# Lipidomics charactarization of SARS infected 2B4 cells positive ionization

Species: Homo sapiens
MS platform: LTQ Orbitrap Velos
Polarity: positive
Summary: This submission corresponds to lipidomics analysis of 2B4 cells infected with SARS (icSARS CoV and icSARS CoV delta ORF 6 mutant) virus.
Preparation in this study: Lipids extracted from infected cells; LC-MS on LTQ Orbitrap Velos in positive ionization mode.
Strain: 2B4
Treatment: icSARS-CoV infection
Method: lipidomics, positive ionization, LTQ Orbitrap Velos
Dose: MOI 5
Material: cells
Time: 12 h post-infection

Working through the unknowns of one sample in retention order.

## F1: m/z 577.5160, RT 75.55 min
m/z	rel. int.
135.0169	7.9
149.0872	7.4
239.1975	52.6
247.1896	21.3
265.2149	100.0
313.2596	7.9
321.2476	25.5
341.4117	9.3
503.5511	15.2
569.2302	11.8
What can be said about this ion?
Best ion formula, uncertain: C37H69O4+. Confidence 0.58.
Fragment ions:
- m/z 265.2149 C17H29O2+
- m/z 247.1896 C13H27O4+

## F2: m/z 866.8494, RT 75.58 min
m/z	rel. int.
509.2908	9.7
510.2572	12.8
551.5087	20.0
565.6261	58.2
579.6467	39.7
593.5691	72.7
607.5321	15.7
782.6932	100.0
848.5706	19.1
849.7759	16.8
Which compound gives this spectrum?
Best ion formula, uncertain: C55H112NO5+.

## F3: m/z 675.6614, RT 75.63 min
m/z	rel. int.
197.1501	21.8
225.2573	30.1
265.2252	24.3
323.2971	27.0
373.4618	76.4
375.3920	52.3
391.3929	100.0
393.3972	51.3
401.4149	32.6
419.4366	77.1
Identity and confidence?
Best ion formula, uncertain: C45H87O3+. Much of the strong signal is not assigned to this ion.

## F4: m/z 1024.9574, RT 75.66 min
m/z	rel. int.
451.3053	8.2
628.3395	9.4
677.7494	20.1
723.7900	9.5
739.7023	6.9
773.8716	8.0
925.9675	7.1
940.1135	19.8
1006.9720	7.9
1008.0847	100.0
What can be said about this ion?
Best ion formula, uncertain: C67H126NO5+. A better scan would help confirm this. Much of the strong signal is not assigned to this ion.

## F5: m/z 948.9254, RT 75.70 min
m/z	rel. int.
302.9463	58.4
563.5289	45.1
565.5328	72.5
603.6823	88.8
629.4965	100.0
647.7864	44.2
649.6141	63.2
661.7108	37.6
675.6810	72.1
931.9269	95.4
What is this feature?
Best ion formula, uncertain: C61H122NO5+. A better scan would help confirm this.

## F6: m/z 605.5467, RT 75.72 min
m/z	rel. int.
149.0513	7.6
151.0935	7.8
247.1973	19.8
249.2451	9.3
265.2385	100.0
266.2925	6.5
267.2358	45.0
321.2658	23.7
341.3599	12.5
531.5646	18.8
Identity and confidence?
Best ion formula, uncertain: C39H73O4+. A better scan would help confirm this.

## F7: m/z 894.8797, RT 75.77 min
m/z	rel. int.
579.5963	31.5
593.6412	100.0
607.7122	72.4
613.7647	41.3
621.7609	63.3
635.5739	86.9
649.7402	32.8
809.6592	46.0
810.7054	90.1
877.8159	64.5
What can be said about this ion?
Best ion formula, uncertain: C57H116NO5+. A better scan would help confirm this.

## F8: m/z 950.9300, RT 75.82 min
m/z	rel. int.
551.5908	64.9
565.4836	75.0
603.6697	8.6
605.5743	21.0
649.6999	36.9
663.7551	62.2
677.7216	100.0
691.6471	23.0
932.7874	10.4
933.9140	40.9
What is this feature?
Best ion formula, uncertain: C61H122NO5+. What was isolated is the M+2 isotope of that ion.

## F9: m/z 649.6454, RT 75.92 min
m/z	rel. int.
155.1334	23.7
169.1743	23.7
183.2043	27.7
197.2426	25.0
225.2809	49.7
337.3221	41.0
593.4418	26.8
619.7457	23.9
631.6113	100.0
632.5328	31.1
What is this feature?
Best ion formula, uncertain: C43H85O3+. A better scan would help confirm this. Much of the strong signal is not assigned to this ion.

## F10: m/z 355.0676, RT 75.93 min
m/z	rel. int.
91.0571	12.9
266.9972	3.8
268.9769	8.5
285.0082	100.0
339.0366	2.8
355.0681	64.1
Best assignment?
Likely siloxane background ion. Confidence 0.95.

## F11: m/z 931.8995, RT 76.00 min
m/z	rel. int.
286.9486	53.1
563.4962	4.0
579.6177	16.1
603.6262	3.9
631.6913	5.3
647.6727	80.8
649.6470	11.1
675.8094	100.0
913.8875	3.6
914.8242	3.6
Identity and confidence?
Best ion formula, uncertain: C61H119O5+. Much of the strong signal is not assigned to this ion.

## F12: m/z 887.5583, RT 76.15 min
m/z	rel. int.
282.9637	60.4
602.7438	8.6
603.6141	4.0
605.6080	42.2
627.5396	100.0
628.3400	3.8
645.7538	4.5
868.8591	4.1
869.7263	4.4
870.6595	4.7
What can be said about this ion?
Best ion formula, uncertain: C47H84O13P+.

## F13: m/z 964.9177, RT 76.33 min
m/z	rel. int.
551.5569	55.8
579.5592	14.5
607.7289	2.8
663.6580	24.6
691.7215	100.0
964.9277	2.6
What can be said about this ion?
Best ion formula, uncertain: C61H122NO6+. A better scan would help confirm this.

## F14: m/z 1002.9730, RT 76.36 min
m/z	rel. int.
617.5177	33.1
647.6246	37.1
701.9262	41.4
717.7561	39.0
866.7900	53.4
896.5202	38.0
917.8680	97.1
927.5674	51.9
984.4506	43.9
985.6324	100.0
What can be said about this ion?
Best ion formula, uncertain: C65H128NO5+.

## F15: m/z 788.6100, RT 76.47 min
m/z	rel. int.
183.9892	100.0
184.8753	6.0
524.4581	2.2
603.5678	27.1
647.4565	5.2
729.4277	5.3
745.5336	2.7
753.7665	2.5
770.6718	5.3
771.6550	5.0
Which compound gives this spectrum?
Best ion formula, uncertain: C44H87NO8P+. A better scan would help confirm this.

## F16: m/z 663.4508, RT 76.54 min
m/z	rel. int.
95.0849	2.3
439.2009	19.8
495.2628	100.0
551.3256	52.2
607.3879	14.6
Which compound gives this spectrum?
Likely Tris(2,4-di-tert-butylphenyl)phosphate, CC(C)(C)c1ccc(OP(=O)(Oc2ccc(C(C)(C)C)cc2C(C)(C)C)Oc2ccc(C(C)(C)C)cc2C(C)(C)C)c(C(C)(C)C)c1 or a close isomer (C42H63O4P, [M+H]+). Likely class: Organic phosphoric acids and derivatives. Confidence 0.75.
Fragment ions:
- m/z 607.3879 C38H56O4P+ (C4H8 lost)
- m/z 551.3256 C34H48O4P+
- m/z 495.2628 C30H40O4P+
- m/z 439.2009 C26H32O4P+
Structure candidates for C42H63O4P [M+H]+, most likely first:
- Tris(2,4-di-tert-butylphenyl)phosphate, CC(C)(C)c1ccc(OP(=O)(Oc2ccc(C(C)(C)C)cc2C(C)(C)C)Oc2ccc(C(C)(C)C)cc2C(C)(C)C)c(C(C)(C)C)c1: 43%
- tris(3,5-ditert-butylphenyl) phosphate, CC(C)(C)c1cc(OP(=O)(Oc2cc(C(C)(C)C)cc(C(C)(C)C)c2)Oc2cc(C(C)(C)C)cc(C(C)(C)C)c2)cc(C(C)(C)C)c1: 4%
- none of these: 53%

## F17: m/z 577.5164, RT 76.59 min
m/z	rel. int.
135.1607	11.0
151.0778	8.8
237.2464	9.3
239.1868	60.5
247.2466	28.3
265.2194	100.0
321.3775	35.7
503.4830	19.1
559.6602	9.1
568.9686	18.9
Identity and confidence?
Best ion formula, uncertain: C37H69O4+. A better scan would help confirm this. Much of the strong signal is not assigned to this ion.

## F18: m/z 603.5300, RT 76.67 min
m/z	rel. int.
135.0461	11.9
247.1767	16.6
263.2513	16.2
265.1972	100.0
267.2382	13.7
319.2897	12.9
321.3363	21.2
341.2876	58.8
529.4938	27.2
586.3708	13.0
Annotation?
Best ion formula, uncertain: C39H71O4+. A better scan would help confirm this.

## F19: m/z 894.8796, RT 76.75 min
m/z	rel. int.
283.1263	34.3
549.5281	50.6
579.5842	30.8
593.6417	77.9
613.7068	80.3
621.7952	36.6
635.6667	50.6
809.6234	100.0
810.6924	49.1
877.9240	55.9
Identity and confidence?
Best ion formula, uncertain: C57H116NO5+. A better scan would help confirm this.

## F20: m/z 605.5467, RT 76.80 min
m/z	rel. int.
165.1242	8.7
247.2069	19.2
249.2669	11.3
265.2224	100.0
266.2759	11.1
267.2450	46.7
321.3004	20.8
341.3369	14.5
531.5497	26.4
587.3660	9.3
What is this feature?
The ion is C39H73O4+. A better scan would help confirm this.

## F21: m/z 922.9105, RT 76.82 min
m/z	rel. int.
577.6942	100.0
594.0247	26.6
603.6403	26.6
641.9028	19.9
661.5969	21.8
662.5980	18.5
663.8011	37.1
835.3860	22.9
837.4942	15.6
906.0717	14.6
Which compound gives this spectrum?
Best ion formula, uncertain: C59H120NO5+. A better scan would help confirm this.

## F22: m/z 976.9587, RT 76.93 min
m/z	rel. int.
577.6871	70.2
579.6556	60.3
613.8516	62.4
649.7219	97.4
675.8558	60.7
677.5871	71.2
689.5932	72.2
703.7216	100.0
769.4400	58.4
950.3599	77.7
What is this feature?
Best ion formula, uncertain: C63H126NO5+. A better scan would help confirm this.

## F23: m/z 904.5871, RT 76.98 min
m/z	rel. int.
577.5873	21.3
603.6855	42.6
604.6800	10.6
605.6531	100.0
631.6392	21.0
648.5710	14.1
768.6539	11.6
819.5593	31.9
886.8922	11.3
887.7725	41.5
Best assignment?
Best ion formula, uncertain: C47H87NO13P+.

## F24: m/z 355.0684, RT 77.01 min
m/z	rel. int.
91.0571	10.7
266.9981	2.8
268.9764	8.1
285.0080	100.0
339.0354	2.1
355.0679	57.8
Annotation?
Likely siloxane background ion. Confidence 0.95.

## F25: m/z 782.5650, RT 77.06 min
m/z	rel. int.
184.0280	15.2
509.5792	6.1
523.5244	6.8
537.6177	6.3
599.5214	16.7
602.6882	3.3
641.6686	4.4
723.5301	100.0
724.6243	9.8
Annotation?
Best ion formula, uncertain: C44H81NO8P+. Likely class: Glycerophospholipids. A better scan would help confirm this. Confidence 0.79.
Fragment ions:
- m/z 723.5301 C42H76O7P+ (C2H5NO lost)
- m/z 184.0280 C8H9O3P+•

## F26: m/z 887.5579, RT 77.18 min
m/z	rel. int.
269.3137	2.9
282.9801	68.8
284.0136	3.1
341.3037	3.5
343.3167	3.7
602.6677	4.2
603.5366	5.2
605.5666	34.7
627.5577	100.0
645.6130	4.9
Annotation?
C45H85NaO13P+; most likely C45H85O13P as [M+Na]+. No structure assigned. Likely class: Glycerophospholipids. A better scan would help confirm this. Confidence 0.92.
Fragment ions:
- m/z 282.9801 C5H9NaO10P+

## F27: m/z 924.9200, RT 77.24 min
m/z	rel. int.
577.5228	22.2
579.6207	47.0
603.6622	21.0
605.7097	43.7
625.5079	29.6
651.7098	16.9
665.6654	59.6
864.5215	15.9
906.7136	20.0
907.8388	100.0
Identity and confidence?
Best ion formula, uncertain: C59H120NO5+. What was isolated is the M+2 isotope of that ion.

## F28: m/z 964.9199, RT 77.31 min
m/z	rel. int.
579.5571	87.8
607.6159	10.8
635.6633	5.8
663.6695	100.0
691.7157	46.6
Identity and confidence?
The ion is C61H122NO6+. Likely class: Glycerolipids. A better scan would help confirm this. Confidence 0.96.

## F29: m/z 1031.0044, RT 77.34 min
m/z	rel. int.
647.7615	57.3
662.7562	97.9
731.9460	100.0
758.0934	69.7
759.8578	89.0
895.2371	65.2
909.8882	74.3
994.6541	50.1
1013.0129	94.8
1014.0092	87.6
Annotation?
Best ion formula, uncertain: C67H132NO5+. A better scan would help confirm this.

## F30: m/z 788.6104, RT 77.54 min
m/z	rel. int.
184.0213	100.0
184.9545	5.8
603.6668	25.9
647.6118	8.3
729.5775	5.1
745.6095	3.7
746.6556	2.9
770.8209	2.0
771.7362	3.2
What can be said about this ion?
Best ion formula, uncertain: C44H87NO8P+. A better scan would help confirm this.

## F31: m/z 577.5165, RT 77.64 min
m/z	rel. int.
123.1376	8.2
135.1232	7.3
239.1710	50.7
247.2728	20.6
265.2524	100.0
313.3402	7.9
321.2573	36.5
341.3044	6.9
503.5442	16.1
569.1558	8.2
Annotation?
Best ion formula, uncertain: C37H69O4+.

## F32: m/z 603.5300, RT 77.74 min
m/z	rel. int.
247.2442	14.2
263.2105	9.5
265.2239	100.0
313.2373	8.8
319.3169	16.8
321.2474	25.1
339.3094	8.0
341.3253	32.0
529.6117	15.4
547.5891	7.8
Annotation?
The ion is C39H71O4+. A better scan would help confirm this. Much of the strong signal is not assigned to this ion.

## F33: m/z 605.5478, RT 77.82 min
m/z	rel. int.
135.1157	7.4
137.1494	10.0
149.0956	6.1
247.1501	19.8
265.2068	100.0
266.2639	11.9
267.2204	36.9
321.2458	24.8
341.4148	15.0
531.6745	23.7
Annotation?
Best ion formula, uncertain: C39H73O4+.

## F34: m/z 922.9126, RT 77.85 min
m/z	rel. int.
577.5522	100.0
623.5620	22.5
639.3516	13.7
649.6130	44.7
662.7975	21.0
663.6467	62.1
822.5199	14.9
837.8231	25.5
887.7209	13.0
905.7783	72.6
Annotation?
Best ion formula, uncertain: C59H120NO5+. A better scan would help confirm this. Much of the strong signal is not assigned to this ion.
